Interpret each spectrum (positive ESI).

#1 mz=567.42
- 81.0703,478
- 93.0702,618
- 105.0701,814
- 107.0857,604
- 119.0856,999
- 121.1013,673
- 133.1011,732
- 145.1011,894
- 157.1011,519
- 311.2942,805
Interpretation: Small ions: 157.1011 C12H13+, 145.1011 C11H13+, 119.0856 C9H11+, 107.0857 C8H11+, 105.0701 C8H9+, 93.0702 C7H9+, 81.0703 C6H9+. RT 8.4 min.

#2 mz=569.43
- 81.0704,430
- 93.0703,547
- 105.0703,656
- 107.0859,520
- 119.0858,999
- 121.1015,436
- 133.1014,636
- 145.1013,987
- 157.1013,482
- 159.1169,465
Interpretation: Small ions: 159.1169 C12H15+, 157.1013 C12H13+, 145.1013 C11H13+, 119.0858 C9H11+, 107.0859 C8H11+, 105.0703 C8H9+, 93.0703 C7H9+, 81.0704 C6H9+. RT 8.4 min.

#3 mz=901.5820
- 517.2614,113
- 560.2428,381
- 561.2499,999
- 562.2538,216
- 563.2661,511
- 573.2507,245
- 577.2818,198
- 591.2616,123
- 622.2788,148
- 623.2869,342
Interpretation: No confident match or formula. RT 8.4 min.

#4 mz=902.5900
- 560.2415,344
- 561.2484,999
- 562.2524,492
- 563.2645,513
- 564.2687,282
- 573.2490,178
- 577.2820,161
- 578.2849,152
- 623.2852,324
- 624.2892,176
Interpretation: Unknown. RT 8.4 min.

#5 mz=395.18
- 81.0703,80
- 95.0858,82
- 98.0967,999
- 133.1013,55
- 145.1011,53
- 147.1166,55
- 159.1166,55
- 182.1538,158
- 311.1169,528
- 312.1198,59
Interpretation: Small ions: 159.1166 C12H15+, 147.1166 C11H15+, 145.1011 C11H13+, 98.0967 C6H12N+, 95.0858 C7H11+, 81.0703 C6H9+. RT 8.4 min.

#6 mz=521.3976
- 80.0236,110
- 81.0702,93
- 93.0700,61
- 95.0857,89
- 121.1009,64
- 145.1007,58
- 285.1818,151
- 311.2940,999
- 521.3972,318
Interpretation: Small ions: 95.0857 C7H11+, 93.0700 C7H9+, 81.0702 C6H9+. RT 8.5 min.

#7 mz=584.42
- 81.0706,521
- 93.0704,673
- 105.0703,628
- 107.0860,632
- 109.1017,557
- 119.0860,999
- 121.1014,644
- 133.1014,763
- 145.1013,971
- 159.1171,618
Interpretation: Small ions: 159.1171 C12H15+, 145.1013 C11H13+, 119.0860 C9H11+, 109.1017 C8H13+, 107.0860 C8H11+, 105.0703 C8H9+, 93.0704 C7H9+. RT 8.5 min.

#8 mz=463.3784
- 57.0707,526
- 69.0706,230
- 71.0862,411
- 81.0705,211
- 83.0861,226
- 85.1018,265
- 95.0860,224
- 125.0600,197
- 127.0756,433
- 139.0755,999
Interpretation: Small ions: 139.0755 C8H11O2+, 127.0756 C7H11O2+, 125.0600 C7H9O2+, 95.0860 C7H11+, 85.1018 C6H13+, 83.0861 C6H11+, 81.0705 C6H9+. RT 8.5 min.

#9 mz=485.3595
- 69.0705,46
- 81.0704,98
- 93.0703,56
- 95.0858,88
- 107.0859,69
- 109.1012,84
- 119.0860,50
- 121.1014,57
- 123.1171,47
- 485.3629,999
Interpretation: Small ions: 123.1171 C9H15+, 119.0860 C9H11+, 109.1012 C8H13+, 107.0859 C8H11+, 95.0858 C7H11+, 93.0703 C7H9+, 81.0704 C6H9+, 69.0705 C5H9+. RT 8.5 min.

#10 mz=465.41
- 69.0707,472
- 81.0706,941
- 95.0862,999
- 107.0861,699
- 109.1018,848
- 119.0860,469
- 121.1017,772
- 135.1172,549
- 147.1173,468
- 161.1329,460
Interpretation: Small ions: 161.1329 C12H17+, 147.1173 C11H15+, 119.0860 C9H11+, 109.1018 C8H13+, 107.0861 C8H11+. RT 8.5 min.

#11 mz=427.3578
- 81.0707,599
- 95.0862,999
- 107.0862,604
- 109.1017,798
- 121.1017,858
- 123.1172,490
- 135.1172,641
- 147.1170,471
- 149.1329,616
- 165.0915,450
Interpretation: Small ions: 165.0915 C10H13O2+, 149.1329 C11H17+, 147.1170 C11H15+, 123.1172 C9H15+, 109.1017 C8H13+, 107.0862 C8H11+. RT 8.5 min.

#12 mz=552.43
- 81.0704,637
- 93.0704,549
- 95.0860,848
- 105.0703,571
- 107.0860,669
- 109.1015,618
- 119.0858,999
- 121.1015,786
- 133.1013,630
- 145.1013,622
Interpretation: Small ions: 145.1013 C11H13+, 119.0858 C9H11+, 109.1015 C8H13+, 107.0860 C8H11+, 105.0703 C8H9+, 95.0860 C7H11+, 93.0704 C7H9+, 81.0704 C6H9+. RT 8.5 min.

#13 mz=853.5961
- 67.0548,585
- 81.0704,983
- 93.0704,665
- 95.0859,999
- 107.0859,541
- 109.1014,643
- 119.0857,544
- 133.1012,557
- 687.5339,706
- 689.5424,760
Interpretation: Small ions: 119.0857 C9H11+, 109.1014 C8H13+, 107.0859 C8H11+, 95.0859 C7H11+, 93.0704 C7H9+, 81.0704 C6H9+, 67.0548 C5H7+. RT 8.5 min.

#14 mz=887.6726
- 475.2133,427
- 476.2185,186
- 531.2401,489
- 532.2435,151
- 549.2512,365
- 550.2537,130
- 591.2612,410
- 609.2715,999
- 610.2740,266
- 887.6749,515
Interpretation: No annotation. RT 8.5 min.

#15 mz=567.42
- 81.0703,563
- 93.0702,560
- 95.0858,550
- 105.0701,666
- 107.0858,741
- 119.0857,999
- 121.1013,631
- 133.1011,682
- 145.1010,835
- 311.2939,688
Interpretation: Small ions: 145.1010 C11H13+, 119.0857 C9H11+, 107.0858 C8H11+, 105.0701 C8H9+, 95.0858 C7H11+, 93.0702 C7H9+, 81.0703 C6H9+. RT 8.5 min.

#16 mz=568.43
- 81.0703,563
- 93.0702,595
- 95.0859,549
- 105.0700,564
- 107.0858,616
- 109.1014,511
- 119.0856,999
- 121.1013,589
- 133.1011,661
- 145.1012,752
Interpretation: Small ions: 145.1012 C11H13+, 119.0856 C9H11+, 109.1014 C8H13+, 107.0858 C8H11+, 105.0700 C8H9+, 95.0859 C7H11+, 93.0702 C7H9+, 81.0703 C6H9+. RT 8.5 min.

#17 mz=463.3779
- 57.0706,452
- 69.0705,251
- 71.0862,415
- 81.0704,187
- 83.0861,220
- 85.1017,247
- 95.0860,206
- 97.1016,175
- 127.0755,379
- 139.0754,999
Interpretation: Small ions: 127.0755 C7H11O2+, 97.1016 C7H13+, 95.0860 C7H11+, 85.1017 C6H13+, 83.0861 C6H11+, 81.0704 C6H9+. RT 8.5 min.

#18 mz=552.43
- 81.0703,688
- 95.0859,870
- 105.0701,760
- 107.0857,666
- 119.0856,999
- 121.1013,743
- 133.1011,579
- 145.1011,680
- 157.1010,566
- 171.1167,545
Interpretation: Small ions: 171.1167 C13H15+, 157.1010 C12H13+, 145.1011 C11H13+, 119.0856 C9H11+, 107.0857 C8H11+, 105.0701 C8H9+, 95.0859 C7H11+, 81.0703 C6H9+. RT 8.6 min.

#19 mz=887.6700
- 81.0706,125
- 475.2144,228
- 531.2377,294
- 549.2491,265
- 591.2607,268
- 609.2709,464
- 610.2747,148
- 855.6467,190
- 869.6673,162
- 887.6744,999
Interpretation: Unassigned. RT 8.6 min.

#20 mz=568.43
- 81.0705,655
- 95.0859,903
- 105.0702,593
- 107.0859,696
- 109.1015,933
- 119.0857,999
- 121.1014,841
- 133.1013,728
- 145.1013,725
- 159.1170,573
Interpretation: Small ions: 159.1170 C12H15+, 145.1013 C11H13+, 119.0857 C9H11+, 109.1015 C8H13+, 107.0859 C8H11+, 105.0702 C8H9+, 95.0859 C7H11+, 81.0705 C6H9+. RT 8.6 min.

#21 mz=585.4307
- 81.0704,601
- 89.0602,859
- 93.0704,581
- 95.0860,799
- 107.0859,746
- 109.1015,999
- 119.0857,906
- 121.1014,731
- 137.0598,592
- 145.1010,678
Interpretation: Small ions: 145.1010 C11H13+, 119.0857 C9H11+, 109.1015 C8H13+, 107.0859 C8H11+, 95.0860 C7H11+, 93.0704 C7H9+, 89.0602 C4H9O2+, 81.0704 C6H9+. Commonly read as 89.0602 (polyethylene glycol unit), though other structures fit. RT 8.6 min.

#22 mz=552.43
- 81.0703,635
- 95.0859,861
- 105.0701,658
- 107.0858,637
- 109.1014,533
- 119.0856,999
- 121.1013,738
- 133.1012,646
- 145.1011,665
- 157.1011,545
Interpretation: Small ions: 157.1011 C12H13+, 145.1011 C11H13+, 119.0856 C9H11+, 109.1014 C8H13+, 107.0858 C8H11+, 105.0701 C8H9+, 95.0859 C7H11+, 81.0703 C6H9+. RT 8.6 min.

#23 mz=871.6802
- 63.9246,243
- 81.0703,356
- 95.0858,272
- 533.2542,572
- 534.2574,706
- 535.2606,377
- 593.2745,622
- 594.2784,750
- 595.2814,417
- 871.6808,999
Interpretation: Small ions: 95.0858 C7H11+, 81.0703 C6H9+. RT 8.6 min.

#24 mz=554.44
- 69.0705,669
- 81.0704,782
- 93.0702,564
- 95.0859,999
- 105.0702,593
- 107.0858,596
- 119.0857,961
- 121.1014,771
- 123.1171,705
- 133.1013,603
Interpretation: Small ions: 123.1171 C9H15+, 119.0857 C9H11+, 107.0858 C8H11+, 105.0702 C8H9+, 95.0859 C7H11+, 93.0702 C7H9+, 81.0704 C6H9+. RT 8.6 min.

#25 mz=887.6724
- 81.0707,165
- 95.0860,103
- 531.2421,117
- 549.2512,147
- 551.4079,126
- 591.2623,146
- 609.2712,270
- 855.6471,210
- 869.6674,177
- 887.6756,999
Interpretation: Small ions: 95.0860 C7H11+. RT 8.6 min.

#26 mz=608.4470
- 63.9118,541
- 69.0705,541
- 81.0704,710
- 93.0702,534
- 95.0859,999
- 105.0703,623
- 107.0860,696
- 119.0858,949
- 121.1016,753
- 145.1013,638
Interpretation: Small ions: 145.1013 C11H13+, 119.0858 C9H11+, 107.0860 C8H11+, 105.0703 C8H9+, 95.0859 C7H11+, 93.0702 C7H9+, 81.0704 C6H9+. RT 8.6 min.

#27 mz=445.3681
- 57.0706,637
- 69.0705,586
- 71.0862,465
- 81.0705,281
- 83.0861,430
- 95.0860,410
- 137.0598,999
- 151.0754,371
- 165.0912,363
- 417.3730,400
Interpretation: Small ions: 95.0860 C7H11+, 83.0861 C6H11+, 81.0705 C6H9+. RT 8.6 min.

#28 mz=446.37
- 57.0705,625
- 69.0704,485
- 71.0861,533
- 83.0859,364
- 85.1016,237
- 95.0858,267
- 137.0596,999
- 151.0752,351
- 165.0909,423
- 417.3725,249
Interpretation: Best ion formula, uncertain: C29H49O3+. The selected precursor is its M+1 isotope peak. RT 8.7 min.

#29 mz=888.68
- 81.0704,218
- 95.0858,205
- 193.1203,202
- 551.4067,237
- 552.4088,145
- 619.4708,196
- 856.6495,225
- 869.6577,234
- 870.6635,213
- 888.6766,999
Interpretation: Small ions: 95.0858 C7H11+, 81.0704 C6H9+. RT 8.7 min.

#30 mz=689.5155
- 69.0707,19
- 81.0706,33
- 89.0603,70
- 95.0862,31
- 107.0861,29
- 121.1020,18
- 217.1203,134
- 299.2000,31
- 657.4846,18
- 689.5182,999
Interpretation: Small ions: 107.0861 C8H11+, 89.0603 C4H9O2+. Commonly read as 89.0603 (polyethylene glycol unit), though other structures fit. RT 8.7 min.

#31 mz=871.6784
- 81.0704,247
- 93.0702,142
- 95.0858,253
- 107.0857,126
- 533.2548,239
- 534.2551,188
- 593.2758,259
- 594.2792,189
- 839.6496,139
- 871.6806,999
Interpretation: Small ions: 107.0857 C8H11+, 95.0858 C7H11+, 93.0702 C7H9+, 81.0704 C6H9+. RT 8.7 min.

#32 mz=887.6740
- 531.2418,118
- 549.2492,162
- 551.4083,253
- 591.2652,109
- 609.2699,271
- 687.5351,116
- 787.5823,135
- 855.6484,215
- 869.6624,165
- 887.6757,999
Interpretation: Unassigned. RT 8.7 min.

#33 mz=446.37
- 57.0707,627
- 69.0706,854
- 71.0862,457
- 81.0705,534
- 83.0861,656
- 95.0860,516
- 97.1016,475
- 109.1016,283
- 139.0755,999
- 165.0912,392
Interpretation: Best ion formula, uncertain: C29H49O3+. The selected precursor is its M+1 isotope peak. RT 8.7 min.

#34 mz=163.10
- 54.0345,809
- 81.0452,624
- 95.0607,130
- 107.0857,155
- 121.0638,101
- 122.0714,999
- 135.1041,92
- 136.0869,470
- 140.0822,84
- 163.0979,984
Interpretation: Small ions: 107.0857 C8H11+, 95.0607 C5H7N2+, 81.0452 C4H5N2+. RT 8.7 min.

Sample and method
Organism or sample type: Euphorbiaceae
Instrument: Q-Exactive Plus
Preparation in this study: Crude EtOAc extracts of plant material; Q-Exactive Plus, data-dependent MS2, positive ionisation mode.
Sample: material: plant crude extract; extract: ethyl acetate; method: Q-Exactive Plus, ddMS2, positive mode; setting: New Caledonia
Dataset: New Caledonian Euphorbiaceae part1
